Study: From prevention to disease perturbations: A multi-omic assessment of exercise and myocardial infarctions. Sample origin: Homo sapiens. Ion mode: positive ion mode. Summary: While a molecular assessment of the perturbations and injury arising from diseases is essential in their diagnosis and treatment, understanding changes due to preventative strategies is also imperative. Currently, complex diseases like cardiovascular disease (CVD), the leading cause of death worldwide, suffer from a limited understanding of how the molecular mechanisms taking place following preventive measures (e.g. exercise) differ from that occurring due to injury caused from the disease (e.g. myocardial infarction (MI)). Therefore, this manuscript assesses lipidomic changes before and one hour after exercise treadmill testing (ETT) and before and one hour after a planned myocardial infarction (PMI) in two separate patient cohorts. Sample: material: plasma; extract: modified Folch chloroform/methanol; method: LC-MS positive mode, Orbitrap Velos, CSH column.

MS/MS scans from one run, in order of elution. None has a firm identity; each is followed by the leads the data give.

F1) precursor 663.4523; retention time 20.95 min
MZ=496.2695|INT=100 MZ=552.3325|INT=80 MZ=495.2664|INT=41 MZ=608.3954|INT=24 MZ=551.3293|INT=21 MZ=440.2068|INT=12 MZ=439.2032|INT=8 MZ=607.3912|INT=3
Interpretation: [M+H]+ of C42H63O4P, probably Tris(2,4-di-tert-butylphenyl)phosphate, CC(C)(C)c1ccc(OP(=O)(Oc2ccc(C(C)(C)C)cc2C(C)(C)C)Oc2ccc(C(C)(C)C)cc2C(C)(C)C)c(C(C)(C)C)c1.

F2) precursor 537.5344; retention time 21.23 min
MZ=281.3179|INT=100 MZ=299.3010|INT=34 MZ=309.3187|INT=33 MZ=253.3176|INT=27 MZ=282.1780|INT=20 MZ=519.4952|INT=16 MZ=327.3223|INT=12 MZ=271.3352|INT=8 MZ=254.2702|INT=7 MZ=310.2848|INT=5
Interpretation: Best ion formula, uncertain: C34H69N2O2+. A better scan would help confirm this. Some main peaks are unassigned, so the spectrum may be mixed.

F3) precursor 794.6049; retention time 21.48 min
MZ=184.0736|INT=100 [C5H15NO4P+] MZ=611.5557|INT=17 [C45H71+] MZ=735.5334|INT=14 [C43H76O7P+ (C3H9N lost)] MZ=146.9820|INT=13 MZ=589.5560|INT=7 [C39H73O3+] MZ=653.5488|INT=5 MZ=125.0000|INT=4 MZ=610.5547|INT=2 MZ=794.6078|INT=2 [C46H85NO7P+ (precursor)]
Interpretation: Ion C46H85NO7P+, likely [M+H]+ of C46H84NO7P; structure open. A better scan would help confirm this.

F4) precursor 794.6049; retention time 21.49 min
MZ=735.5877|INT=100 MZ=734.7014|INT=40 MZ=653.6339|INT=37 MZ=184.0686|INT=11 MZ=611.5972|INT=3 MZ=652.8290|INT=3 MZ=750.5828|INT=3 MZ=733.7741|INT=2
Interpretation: Best ion formula, uncertain: C44H86NNaO7P+.

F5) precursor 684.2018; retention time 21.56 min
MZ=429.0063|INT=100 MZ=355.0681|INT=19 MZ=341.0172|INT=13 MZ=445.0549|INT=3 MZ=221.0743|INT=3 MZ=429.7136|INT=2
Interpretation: Likely siloxane background ion. A better scan would help confirm this.

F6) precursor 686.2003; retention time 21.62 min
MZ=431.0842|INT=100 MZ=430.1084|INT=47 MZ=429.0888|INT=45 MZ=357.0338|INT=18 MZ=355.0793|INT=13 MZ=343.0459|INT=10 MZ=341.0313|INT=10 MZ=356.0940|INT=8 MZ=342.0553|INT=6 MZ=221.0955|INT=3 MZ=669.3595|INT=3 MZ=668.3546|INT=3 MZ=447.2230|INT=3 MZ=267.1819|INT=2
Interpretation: Likely siloxane background ion. A better scan would help confirm this.

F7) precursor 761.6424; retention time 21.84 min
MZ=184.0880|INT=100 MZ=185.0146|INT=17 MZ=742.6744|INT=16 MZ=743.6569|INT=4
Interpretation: A weak lead: SM 38:1;O2, C43H87N2O6P, [M+H]+. The selected precursor is its M+2 isotope peak.

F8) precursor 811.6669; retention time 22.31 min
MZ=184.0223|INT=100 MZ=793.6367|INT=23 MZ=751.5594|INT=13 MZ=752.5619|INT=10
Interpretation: Best ion formula, uncertain: C47H92N2O6P+. A better scan would help confirm this.
